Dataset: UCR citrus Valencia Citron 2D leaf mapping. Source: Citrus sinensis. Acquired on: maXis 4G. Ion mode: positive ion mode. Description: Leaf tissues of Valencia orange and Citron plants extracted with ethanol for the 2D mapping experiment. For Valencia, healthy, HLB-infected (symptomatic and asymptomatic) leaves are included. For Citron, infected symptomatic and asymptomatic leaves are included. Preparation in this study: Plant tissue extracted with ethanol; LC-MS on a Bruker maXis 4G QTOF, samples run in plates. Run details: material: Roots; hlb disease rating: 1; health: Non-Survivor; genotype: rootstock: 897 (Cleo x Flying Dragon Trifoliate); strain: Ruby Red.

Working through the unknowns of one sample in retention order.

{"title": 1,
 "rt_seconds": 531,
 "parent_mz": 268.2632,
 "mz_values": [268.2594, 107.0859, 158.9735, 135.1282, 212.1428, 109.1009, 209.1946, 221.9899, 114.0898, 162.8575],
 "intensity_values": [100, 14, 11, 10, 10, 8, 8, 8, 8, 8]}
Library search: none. No confident formula. Small ions: 109.1009 C8H13+.

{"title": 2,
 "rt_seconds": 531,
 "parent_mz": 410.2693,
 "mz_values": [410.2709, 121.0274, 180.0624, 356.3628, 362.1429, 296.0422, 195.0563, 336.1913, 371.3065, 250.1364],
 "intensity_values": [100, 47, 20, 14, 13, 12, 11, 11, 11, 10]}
Ion formula probably C26H36NO3+. A better scan would help confirm this.

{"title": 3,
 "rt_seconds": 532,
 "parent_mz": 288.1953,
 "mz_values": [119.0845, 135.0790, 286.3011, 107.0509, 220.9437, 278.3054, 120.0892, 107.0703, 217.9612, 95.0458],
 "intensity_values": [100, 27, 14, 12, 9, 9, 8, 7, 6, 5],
 "annotation": ["C9H11+", "C9H11O+", "", "", "", "", "", "", "", ""]}
Ion formula probably C18H26NO2+. A better scan would help confirm this.

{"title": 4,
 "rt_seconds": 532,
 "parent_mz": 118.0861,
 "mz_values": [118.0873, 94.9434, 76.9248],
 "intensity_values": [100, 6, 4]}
The ion is C5H12NO2+. A better scan would help confirm this.

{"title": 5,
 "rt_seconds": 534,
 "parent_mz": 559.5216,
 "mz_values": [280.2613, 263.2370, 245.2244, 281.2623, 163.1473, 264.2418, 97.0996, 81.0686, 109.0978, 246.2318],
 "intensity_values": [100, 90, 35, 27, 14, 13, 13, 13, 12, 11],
 "annotation": ["C18H34NO+", "C18H31O+", "C18H29+", "", "C12H19+", "", "C7H13+", "C6H9+", "", ""]}
A weak lead: FA 18:2 amide, C18H33NO, [2M+H]+. This ion alone may not settle the call.

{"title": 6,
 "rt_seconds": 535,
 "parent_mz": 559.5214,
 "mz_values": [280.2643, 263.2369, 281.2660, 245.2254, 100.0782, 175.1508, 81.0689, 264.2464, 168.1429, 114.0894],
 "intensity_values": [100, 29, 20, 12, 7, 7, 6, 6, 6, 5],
 "annotation": ["C18H34NO+", "C18H31O+", "", "C18H29+", "", "", "C6H9+", "", "", ""]}
A weak lead: FA 18:2 amide, C18H33NO, [2M+H]+. This ion alone may not settle the call.

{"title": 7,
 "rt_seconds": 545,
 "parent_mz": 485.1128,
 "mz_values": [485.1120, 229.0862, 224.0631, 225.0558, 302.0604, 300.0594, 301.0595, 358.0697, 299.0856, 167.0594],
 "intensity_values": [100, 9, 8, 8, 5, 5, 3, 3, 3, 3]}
Ion formula probably C23H21F3N2NaO3S+. This ion alone may not settle the call.

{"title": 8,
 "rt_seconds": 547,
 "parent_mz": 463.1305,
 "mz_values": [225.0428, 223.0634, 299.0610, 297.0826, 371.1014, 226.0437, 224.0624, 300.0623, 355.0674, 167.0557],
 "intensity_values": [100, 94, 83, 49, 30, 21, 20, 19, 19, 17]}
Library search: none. No confident formula.

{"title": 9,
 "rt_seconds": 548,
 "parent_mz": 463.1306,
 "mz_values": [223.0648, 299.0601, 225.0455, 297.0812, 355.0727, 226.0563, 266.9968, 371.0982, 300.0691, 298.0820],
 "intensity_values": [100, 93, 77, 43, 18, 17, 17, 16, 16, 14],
 "annotation": ["C14H8FN2+", "", "", "", "", "", "", "", "C16H14NO3S+", ""]}
Ion formula probably C23H22F3N2O3S+.

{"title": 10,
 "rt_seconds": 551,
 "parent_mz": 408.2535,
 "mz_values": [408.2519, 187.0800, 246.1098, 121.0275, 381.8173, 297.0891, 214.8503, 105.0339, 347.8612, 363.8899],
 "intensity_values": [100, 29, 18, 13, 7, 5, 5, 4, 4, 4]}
Ion formula probably C26H34NO3+. A better scan would help confirm this.

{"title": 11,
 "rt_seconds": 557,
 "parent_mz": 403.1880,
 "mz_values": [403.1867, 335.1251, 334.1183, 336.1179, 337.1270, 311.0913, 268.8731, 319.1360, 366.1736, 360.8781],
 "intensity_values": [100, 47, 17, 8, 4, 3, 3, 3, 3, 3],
 "annotation": ["C24H28NaO4+ precursor", "C19H20NaO4+ loss of C5H8", "", "", "", "", "", "", "", ""]}
Ion formula probably C24H28NaO4+. A better scan would help confirm this.

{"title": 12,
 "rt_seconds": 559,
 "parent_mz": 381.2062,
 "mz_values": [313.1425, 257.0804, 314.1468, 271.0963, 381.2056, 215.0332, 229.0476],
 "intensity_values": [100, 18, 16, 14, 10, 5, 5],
 "annotation": ["C19H21O4+ loss of C5H8", "C15H13O4+", "", "C16H15O4+", "C24H29O4+ precursor", "C12H7O4+", "C13H9O4+"]}
Likely formula C24H28O4 ([M+H]+, ion C24H29O4+).
Chance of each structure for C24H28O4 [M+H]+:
- Ponfolin, C=CC(C)(C)Oc1c2c(c(C(C)(C)C=C)c3oc(=O)ccc13)OC(C)(C)C=C2 0.48
- Clausarin, C=CC(C)(C)c1cc2c(O)c3c(c(C(C)(C)C=C)c2oc1=O)OC(C)(C)C=C3 0.06
- none of these 0.46

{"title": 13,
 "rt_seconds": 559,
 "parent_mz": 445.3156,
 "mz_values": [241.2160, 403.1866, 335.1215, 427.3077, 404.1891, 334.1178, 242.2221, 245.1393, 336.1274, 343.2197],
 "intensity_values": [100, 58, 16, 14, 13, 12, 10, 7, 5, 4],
 "annotation": ["C15H29O2+", "", "", "C24H43O6+ loss of H2O", "", "", "", "C12H21O5+", "", ""]}
Ion formula probably C24H45O7+. This ion alone may not settle the call.

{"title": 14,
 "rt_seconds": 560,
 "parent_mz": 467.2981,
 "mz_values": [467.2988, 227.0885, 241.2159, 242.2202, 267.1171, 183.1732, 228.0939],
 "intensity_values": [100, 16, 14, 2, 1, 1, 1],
 "annotation": ["C24H44NaO7+ precursor", "C9H16NaO5+", "C15H29O2+", "", "", "C12H23O+", ""]}
Ion formula probably C24H44NaO7+. This ion alone may not settle the call.

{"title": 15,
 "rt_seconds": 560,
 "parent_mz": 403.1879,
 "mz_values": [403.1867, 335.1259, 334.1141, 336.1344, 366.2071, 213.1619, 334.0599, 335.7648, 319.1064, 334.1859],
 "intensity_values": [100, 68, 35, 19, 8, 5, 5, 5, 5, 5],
 "annotation": ["C24H28NaO4+ precursor", "C19H20NaO4+ loss of C5H8", "", "", "", "", "", "", "", ""]}
Ion formula probably C24H28NaO4+.

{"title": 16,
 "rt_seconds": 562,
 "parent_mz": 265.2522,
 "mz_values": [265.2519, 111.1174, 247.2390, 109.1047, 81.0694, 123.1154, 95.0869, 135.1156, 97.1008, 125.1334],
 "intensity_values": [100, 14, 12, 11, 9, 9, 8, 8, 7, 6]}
The ion is C18H33O+.

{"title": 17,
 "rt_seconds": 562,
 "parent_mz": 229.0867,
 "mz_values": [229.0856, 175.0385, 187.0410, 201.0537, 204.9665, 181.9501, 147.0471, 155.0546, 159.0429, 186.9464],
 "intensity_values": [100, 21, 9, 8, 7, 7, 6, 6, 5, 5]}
Ion formula probably C14H13O3+.

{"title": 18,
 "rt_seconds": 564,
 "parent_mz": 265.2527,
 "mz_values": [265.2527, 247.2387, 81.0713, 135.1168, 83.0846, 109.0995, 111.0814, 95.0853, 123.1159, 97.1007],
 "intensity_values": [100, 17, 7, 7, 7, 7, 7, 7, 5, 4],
 "annotation": ["C18H33O+ precursor", "", "", "C10H15+", "C6H11+", "C8H13+", "C7H11O+", "C7H11+", "C9H15+", "C7H13+"]}
The ion is C18H33O+.

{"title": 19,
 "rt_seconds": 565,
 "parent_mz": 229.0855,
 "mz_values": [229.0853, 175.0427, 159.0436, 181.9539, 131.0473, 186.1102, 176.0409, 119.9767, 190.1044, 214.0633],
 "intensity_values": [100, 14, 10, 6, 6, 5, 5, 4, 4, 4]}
The ion is C14H13O3+.

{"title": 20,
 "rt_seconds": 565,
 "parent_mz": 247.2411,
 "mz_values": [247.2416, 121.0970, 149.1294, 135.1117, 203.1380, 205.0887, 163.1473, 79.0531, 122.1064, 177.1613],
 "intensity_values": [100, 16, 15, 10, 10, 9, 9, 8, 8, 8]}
Ion formula probably C18H31+.

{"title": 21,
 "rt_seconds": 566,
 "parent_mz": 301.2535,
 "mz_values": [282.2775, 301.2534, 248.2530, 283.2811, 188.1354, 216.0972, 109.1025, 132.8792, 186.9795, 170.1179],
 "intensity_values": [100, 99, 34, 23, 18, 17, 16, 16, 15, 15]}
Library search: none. No confident formula. Small ions: 109.1025 C8H13+.

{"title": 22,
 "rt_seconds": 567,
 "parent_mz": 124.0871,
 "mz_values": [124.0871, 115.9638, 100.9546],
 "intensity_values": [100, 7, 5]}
Ion formula probably C6H10N3+. A better scan would help confirm this.

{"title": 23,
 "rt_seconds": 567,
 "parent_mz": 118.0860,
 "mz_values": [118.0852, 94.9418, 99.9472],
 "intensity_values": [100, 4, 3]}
Ion formula probably C5H12NO2+. A better scan would help confirm this.

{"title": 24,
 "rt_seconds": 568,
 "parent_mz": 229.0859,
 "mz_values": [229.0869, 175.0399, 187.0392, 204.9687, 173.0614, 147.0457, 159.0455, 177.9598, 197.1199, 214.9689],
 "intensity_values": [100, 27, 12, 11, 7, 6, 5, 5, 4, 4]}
The ion is C14H13O3+.

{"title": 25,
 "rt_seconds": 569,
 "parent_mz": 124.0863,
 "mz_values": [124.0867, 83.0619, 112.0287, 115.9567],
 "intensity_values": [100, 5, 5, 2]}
The ion is C6H10N3+. A better scan would help confirm this.

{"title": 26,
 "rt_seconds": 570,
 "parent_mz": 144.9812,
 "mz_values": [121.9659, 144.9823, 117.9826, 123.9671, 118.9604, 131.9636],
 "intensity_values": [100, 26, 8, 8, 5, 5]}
Reads as inorganic or metal-containing ion.

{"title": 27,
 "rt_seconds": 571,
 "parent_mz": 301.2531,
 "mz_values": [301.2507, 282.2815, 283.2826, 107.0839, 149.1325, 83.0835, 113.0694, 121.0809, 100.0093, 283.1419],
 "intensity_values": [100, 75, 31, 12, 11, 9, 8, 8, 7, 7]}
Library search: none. No confident formula. Small ions: 149.1325 C11H17+.

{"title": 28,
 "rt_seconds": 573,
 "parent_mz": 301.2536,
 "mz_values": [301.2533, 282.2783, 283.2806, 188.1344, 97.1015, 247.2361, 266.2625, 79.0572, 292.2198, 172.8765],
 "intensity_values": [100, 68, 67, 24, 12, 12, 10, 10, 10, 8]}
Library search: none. No confident formula. Small ions: 97.1015 C7H13+.

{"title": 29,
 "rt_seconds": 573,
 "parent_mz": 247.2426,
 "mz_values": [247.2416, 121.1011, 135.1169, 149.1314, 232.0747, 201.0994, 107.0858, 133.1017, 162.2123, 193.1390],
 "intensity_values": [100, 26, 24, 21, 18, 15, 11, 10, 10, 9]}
The ion is C18H31+.

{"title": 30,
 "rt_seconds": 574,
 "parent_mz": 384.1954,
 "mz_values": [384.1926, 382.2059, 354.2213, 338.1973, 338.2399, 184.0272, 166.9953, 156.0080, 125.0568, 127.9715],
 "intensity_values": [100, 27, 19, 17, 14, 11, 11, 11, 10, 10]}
Ion formula probably C24H27NNaO2+. This ion alone may not settle the call.

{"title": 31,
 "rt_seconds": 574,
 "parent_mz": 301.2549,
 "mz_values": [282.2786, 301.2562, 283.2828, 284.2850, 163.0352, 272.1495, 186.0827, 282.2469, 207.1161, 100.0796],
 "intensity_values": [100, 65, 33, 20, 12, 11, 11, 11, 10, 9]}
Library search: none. No confident formula.

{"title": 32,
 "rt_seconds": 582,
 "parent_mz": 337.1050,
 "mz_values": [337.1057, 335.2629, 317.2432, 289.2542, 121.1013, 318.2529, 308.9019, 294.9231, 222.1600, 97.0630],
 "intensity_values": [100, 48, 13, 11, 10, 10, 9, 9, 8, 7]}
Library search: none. No confident formula. Small ions: 121.1013 C9H13+.

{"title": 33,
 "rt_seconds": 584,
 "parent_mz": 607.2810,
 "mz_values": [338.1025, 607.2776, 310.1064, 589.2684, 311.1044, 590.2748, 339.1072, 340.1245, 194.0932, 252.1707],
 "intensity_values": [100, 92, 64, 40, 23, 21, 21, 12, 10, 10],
 "annotation": ["C19H16NO5+", "C37H39N2O6+ precursor", "C18H16NO4+", "C37H37N2O5+ loss of H2O", "", "", "", "", "", ""]}
Ion formula probably C37H39N2O6+.

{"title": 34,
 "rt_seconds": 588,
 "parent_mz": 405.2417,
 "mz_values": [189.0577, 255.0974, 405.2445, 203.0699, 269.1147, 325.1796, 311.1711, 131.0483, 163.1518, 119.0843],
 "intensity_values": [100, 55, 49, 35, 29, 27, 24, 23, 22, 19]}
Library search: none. No confident formula.
